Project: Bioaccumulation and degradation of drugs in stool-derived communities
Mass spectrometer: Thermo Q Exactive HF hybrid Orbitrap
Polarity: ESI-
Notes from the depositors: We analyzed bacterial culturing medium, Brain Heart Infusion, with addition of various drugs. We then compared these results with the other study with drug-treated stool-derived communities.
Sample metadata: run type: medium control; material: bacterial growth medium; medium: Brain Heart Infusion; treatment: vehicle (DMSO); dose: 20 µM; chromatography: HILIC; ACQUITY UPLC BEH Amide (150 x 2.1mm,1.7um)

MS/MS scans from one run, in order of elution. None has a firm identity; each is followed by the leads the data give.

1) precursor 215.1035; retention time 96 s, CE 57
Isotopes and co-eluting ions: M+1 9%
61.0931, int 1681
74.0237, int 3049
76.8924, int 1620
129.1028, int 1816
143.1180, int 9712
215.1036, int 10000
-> Ion C9H15N2O4-, likely [M-H]- of C9H16N2O4; structure open. Likely class: Carboxylic acids and derivatives.
Fragment ions: m/z 74.0237 C2H4NO2- (loss of C7H11NO2); m/z 129.1028 C6H13N2O- (loss of C3H2O3); m/z 143.1180 C7H15N2O- (loss of C2O3); m/z 215.1036 C9H15N2O4- (precursor)

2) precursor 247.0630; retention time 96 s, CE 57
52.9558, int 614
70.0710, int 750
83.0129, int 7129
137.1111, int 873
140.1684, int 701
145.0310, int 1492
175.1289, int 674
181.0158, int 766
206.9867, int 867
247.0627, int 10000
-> Formula candidates: C10H15O5S- 0.31. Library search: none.

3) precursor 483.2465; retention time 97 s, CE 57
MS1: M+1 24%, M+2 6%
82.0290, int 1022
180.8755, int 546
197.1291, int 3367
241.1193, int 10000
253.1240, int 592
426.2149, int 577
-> Ion formula probably C22H35N4O8-.
Fragment ions: m/z 82.0290 C4H4NO-; m/z 197.1291 C10H17N2O2-; m/z 241.1193 C11H17N2O4-

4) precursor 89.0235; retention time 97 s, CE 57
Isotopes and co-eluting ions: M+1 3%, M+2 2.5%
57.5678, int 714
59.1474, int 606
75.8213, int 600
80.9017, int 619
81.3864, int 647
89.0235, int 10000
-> The ion is C3H5O3-. A better scan would help confirm this.

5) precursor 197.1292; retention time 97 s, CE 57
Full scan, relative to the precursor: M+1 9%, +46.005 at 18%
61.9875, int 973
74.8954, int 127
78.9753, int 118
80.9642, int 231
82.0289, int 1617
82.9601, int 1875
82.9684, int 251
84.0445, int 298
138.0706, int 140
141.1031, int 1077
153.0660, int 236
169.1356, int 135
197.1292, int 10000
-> The ion is C10H17N2O2-.

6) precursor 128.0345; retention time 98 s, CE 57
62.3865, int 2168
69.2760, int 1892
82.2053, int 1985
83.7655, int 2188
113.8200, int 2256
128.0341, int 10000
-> Ion formula probably C5H6NO3-. A better scan would help confirm this. Much of the strong signal is not assigned to this ion.

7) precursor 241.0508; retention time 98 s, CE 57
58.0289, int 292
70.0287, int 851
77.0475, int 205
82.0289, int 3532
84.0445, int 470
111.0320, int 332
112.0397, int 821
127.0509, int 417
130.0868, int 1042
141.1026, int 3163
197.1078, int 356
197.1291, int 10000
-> No confident formula. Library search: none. The spectrum may be mixed.

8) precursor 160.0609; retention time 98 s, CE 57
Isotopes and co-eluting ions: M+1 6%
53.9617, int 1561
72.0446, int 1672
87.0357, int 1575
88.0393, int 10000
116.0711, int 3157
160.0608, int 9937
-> Likely 2-(2-hydroxypropanoylamino)propanoic acid, CC(O)C(=O)NC(C)C(=O)O (C6H11NO4, [M-H]-). Likely class: Carboxylic acids and derivatives.
Fragment ions: m/z 72.0446 C3H6NO- (loss of C3H4O3); m/z 88.0393 C3H6NO2- (loss of C3H4O2); m/z 116.0711 C5H10NO2- (loss of CO2); m/z 160.0608 C6H10NO4- (precursor)
Possible structures for C6H11NO4 [M-H]- (probability): 2-(2-hydroxypropanoylamino)propanoic acid, CC(O)C(=O)NC(C)C(=O)O, p=72%; not listed, p=28%

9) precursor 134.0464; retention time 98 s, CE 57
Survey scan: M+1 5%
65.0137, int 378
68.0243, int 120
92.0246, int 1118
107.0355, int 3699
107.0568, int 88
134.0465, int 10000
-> Tentatively Adenine, Nc1nc[nH]c2ncnc1-2 (C5H5N5, [M-H]-). A better scan would help confirm this.
Fragment ions: m/z 65.0137 C3HN2- (loss of C2H3N3); m/z 92.0246 C4H2N3- (loss of CH2N2); m/z 107.0355 C4H3N4- (loss of HCN); m/z 134.0465 C5H4N5- (precursor)
Possible structures for C5H5N5 [M-H]- (probability): Adenine, Nc1nc[nH]c2ncnc1-2, p=61%; not listed, p=39%

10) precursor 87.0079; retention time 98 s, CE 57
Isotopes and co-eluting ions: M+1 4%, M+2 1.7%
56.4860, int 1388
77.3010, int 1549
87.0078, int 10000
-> The ion is C3H3O3-. May be an in-source fragment.

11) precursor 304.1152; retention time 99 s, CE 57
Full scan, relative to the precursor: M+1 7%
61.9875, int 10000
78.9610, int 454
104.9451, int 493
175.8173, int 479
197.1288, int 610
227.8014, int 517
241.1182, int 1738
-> Ion formula probably C11H18N3O7-. Likely class: Carboxylic acids and derivatives.
Fragment ions: m/z 197.1288 C10H17N2O2- (loss of CHNO5)

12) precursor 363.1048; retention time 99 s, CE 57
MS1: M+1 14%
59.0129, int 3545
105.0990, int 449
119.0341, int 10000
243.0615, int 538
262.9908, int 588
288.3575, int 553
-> Formula candidates: C13H19N2O10- 0.40. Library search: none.

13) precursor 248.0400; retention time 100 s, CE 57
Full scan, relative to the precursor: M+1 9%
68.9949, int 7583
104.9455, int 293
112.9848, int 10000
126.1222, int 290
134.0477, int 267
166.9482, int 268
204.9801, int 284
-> Likely Adenine, Nc1nc[nH]c2ncnc1-2 (C5H5N5, [M+CF3COO]-). Another ion of the same compound would help confirm this.
Fragment ions: m/z 68.9949 CF3- (loss of C6H5N5O2); m/z 112.9848 C2F3O2- (loss of C5H5N5)

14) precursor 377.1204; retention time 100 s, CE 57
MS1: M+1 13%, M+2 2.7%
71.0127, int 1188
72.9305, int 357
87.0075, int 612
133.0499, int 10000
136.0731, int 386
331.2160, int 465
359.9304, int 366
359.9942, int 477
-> Formula candidates: C14H21N2O10- 0.32; C19H21O8- 0.16; C23H18FO4- 0.12. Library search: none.

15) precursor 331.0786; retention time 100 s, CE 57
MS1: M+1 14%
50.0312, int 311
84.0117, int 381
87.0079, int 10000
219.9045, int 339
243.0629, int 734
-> Formula candidates: C10H20O10P- 0.39. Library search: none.

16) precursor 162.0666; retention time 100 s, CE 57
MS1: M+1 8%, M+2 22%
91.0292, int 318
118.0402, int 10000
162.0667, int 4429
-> Ion formula probably C8H8N3O-.
Fragment ions: m/z 118.0402 C6H4N3- (loss of C2H4O); m/z 162.0667 C8H8N3O- (precursor)

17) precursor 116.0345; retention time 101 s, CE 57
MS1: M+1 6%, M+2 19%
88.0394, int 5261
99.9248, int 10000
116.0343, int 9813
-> The ion is C4H6NO3-.

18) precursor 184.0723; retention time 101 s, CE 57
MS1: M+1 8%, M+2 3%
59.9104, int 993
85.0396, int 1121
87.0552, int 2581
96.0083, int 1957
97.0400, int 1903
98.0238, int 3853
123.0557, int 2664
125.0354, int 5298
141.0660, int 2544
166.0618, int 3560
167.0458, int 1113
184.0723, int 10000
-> Tentatively 2-(5-methyl-3,6-dioxopiperazin-2-yl)acetamide, CC1NC(=O)C(CC(N)=O)NC1=O or a related isomer (C7H11N3O3, [M-H]-). Likely class: Carboxylic acids and derivatives.
Fragment ions: m/z 85.0396 C3H5N2O- (loss of C4H5NO2); m/z 87.0552 C3H7N2O- (loss of C4H3NO2); m/z 96.0083 C4H2NO2- (loss of C3H8N2O); m/z 97.0400 C4H5N2O- (loss of C3H5NO2); m/z 98.0238 C4H4NO2- (loss of C3H6N2O); m/z 123.0557 C6H7N2O- (loss of CH3NO2); m/z 125.0354 C5H5N2O2- (loss of C2H5NO); m/z 141.0660 C6H9N2O2- (loss of HNCO); m/z 166.0618 C7H8N3O2- (loss of H2O); m/z 167.0458 C7H7N2O3- (loss of NH3); m/z 184.0723 C7H10N3O3- (precursor)
Possible structures for C7H11N3O3 [M-H]- (probability): 2-(5-methyl-3,6-dioxopiperazin-2-yl)acetamide, CC1NC(=O)C(CC(N)=O)NC1=O, p=69%; not listed, p=31%

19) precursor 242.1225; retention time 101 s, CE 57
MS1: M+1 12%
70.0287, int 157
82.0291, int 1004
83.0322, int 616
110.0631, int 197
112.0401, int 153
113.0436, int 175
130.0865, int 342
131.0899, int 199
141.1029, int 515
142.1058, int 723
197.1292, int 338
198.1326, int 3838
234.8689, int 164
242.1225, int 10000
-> The ion is C11H17N2O4-. What was isolated is the M+1 isotope of that ion.

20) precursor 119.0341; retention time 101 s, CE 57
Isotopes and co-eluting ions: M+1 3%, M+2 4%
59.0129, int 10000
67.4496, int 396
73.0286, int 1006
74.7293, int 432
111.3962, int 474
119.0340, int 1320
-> The ion is C4H7O4-. A better scan would help confirm this.
Fragment ions: m/z 59.0129 C2H3O2- (loss of C2H4O2); m/z 73.0286 C3H5O2- (loss of CH2O2); m/z 119.0340 C4H7O4- (precursor)

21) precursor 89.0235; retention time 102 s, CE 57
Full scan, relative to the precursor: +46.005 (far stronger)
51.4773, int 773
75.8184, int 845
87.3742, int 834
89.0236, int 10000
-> The ion is C3H5O3-. A better scan would help confirm this.

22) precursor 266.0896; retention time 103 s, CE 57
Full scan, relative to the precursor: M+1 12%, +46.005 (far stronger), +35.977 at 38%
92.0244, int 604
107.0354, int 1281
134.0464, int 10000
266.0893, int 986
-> Likely Adenosine, Nc1ncnc2c1ncn2C1OC(CO)C(O)C1O (C10H13N5O4, [M-H]-).
Fragment ions: m/z 92.0244 C4H2N3- (loss of C6H10N2O4); m/z 134.0464 C5H4N5- deprotonated adenine; m/z 266.0893 C10H12N5O4- (precursor)
Possible structures for C10H13N5O4 [M-H]- (probability): Adenosine, Nc1ncnc2c1ncn2C1OC(CO)C(O)C1O, p=78%; not listed, p=22%

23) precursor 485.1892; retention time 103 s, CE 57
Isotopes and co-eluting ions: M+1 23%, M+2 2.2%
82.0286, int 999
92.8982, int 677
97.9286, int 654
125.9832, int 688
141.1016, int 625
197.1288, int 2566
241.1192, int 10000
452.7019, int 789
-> Formula candidates: C20H29N4O10- 0.11. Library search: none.

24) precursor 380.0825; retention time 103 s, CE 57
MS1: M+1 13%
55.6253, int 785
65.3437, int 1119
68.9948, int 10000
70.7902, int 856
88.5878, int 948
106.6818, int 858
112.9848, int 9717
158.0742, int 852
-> Likely Adenosine, Nc1ncnc2c1ncn2C1OC(CO)C(O)C1O (C10H13N5O4, [M+CF3COO]-). Another ion of the same compound would help confirm this.
Fragment ions: m/z 68.9948 CF3-; m/z 112.9848 C2F3O2-

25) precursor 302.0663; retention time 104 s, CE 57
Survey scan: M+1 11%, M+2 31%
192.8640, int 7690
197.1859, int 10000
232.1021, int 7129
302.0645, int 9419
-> The ion is C10H13ClN5O4-. Another ion of the same compound would help confirm this. Much of the strong signal is not assigned to this ion.
